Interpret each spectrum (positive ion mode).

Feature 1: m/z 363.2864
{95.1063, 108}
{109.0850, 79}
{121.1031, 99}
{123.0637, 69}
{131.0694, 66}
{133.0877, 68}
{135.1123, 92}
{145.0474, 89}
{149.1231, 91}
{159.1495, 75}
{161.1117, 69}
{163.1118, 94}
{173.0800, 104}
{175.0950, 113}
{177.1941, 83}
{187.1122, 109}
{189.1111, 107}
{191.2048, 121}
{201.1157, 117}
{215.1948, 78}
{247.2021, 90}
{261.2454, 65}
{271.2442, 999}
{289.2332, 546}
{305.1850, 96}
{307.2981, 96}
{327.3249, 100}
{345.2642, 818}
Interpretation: Ion formula C23H39O3+; adduct and structure open. A better scan would help confirm this. Some main peaks are unassigned, so the spectrum may be mixed. Eluted at 3720 s.

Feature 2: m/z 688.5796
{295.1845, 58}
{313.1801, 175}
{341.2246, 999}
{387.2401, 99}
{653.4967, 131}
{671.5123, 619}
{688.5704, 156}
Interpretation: Likely formula C43H74O5 ([M+NH4]+, ion C43H78NO5+). A better scan would help confirm this. Eluted at 3724 s.
Annotated peaks: 341.2246: C26H29+

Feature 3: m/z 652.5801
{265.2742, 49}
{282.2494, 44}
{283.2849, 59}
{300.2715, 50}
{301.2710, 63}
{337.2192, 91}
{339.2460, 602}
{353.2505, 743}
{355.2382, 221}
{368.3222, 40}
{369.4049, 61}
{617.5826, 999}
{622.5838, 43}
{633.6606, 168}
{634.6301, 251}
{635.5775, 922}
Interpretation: Best ion formula, uncertain: C40H78NO5+. A better scan would help confirm this. Eluted at 3725 s.

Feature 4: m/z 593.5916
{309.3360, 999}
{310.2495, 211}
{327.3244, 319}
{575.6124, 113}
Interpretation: Best ion formula, uncertain: C38H77N2O2+. A better scan would help confirm this. Eluted at 3732 s.
Structure candidates for C38H76N2O2 [M+H]+, most likely first: CCCCCCCCCCCCCCCCCC(=O)NCCNC(=O)CCCCCCCCCCCCCCCCC (0.46); none of these (0.54)
Annotated peaks: 327.3244: C21H43O2+

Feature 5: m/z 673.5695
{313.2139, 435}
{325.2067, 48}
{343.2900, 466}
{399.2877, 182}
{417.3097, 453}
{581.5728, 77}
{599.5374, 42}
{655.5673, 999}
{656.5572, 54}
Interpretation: Best ion formula, uncertain: C43H77O5+. Eluted at 3734 s.

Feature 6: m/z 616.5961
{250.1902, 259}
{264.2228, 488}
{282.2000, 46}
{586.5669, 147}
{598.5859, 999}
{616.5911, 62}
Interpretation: Tentatively the lipid Cer 41:2;O2 (C41H79NO3, [M+H-H2O]+). A better scan would help confirm this. Eluted at 3735 s.
Annotated peaks: 250.1902: C16H26O2+•; 586.5669: C40H74O2+•; 598.5859: C41H76NO+

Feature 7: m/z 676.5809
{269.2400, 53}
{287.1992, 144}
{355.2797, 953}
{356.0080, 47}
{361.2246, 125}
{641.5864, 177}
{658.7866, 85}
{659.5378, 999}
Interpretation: Ion formula C42H78NO5+; adduct and structure open. A better scan would help confirm this. Some main peaks are unassigned, so the spectrum may be mixed. Eluted at 3737 s.

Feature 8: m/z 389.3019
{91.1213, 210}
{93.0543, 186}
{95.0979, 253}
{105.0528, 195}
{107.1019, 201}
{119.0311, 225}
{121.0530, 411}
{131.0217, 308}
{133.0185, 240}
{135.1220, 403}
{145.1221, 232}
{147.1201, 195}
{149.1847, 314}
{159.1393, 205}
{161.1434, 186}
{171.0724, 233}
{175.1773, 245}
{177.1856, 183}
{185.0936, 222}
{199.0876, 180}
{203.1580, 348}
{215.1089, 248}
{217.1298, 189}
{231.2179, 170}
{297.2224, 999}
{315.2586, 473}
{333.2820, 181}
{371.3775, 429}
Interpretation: Best ion formula, uncertain: C25H41O3+. Some main peaks are unassigned, so the spectrum may be mixed. Eluted at 3743 s.

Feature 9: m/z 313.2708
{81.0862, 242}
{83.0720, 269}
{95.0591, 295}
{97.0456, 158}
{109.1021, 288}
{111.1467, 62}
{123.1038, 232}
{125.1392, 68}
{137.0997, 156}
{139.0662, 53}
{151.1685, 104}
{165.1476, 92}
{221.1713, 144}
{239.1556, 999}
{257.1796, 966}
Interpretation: Ion formula C19H37O3+; adduct and structure open. A better scan would help confirm this. Some main peaks are unassigned, so the spectrum may be mixed. Eluted at 3749 s.

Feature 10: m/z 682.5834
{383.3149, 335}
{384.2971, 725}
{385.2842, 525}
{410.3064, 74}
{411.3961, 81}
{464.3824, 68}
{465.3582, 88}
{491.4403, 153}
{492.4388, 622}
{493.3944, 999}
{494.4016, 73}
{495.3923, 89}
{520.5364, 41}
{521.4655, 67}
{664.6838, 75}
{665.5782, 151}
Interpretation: Best ion formula, uncertain: C41H78NO6+. What was isolated is the M+2 isotope of that ion. Eluted at 3752 s.

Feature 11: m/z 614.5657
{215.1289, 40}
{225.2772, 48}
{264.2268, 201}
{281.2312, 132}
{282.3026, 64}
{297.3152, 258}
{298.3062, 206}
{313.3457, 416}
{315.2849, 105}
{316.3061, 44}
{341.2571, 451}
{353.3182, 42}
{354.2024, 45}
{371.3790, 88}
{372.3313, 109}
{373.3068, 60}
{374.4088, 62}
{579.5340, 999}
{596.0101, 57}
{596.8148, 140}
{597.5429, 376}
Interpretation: Likely formula C37H72O5 ([M+NH4]+, ion C37H76NO5+). Likely class: Glycerolipids. Eluted at 3756 s.
Annotated peaks: 313.3457: C21H45O+; 579.5340: C37H71O4+; 597.5429: C37H73O5+

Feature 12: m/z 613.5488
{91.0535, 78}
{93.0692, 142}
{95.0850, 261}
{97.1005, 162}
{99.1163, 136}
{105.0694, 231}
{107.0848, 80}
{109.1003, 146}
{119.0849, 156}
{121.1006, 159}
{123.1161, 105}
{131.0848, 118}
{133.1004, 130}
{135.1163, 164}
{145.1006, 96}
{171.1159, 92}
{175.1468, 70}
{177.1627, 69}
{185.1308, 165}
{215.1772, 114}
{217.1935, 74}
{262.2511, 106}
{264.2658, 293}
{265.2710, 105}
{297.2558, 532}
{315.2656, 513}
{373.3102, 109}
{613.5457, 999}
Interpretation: Best ion formula, uncertain: C41H73O3+. This ion alone may not settle the call. Eluted at 3757 s.
Annotated peaks: 91.0535: C7H7+; 93.0692: C7H9+; 95.0850: C7H11+; 97.1005: C7H13+; 99.1163: C7H15+; 105.0694: C8H9+; 107.0848: C8H11+; 109.1003: C8H13+; 119.0849: C9H11+; 121.1006: C9H13+; 123.1161: C9H15+; 131.0848: C10H11+; 133.1004: C10H13+; 135.1163: C10H15+; 145.1006: C11H13+; 171.1159: C13H15+; 175.1468: C13H19+; 177.1627: C13H21+; 185.1308: C14H17+; 215.1772: C16H23+; 217.1935: C16H25+; 297.2558: C22H33+; 315.2656: C22H35O+; 613.5457: C41H73O3+ precursor

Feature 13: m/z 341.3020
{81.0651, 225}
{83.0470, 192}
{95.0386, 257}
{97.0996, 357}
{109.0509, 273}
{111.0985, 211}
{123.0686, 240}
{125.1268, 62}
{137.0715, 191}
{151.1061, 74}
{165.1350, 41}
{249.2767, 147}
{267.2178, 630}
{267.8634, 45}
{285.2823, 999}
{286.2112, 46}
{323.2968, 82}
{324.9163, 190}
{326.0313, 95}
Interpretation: Ion formula C21H41O3+; adduct and structure open. A better scan would help confirm this. Some main peaks are unassigned, so the spectrum may be mixed. Eluted at 3760 s.

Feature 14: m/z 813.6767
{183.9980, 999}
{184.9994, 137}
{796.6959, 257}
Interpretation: Ion formula C47H94N2O6P+; adduct and structure open. This ion alone may not settle the call. Some main peaks are unassigned, so the spectrum may be mixed. Eluted at 3762 s.

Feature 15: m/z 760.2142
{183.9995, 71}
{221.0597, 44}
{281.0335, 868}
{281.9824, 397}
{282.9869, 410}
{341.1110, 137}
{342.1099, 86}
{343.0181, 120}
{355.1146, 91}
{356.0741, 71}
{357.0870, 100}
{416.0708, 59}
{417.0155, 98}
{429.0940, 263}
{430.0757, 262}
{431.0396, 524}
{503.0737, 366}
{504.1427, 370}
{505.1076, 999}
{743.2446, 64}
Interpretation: Likely siloxane background ion. A better scan would help confirm this. Eluted at 3765 s.

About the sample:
Source: Mus musculus
Preparation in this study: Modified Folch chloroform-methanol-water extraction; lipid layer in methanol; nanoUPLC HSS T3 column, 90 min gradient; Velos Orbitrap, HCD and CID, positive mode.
Run details: method: LC-MS/MS lipidomics, HSS T3 column, Velos Orbitrap, positive mode; material: lung; strain: C57BL/6J
Project: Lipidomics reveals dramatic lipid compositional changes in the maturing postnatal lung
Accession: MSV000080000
